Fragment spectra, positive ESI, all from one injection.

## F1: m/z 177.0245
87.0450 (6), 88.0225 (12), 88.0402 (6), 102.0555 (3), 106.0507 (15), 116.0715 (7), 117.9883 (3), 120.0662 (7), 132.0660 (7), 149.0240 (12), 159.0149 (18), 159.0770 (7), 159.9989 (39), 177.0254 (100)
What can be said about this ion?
Likely calcium adduct ion: CaC3H11N3OS+. (p = 0.55). RT = 754 s

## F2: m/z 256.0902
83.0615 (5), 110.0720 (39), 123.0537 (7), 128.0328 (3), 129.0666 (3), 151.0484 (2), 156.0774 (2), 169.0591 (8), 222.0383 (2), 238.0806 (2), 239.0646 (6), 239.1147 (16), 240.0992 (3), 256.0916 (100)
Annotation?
By mass alone: 129.0666 C5H9N2O2+, 83.0615 C4H7N2+. RT = 754 s

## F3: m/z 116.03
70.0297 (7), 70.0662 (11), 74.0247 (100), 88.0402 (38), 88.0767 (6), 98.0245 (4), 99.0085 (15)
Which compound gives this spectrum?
Not annotated. RT = 756 s

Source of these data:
MS platform: Q Exactive
Preparation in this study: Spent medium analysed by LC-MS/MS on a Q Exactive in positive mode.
Run type: medium control
Treatment: no bacteria (control)
Method: Q Exactive, positive mode, LC-MS/MS
Material: spent medium
Study: Avena isolates exudates uptake
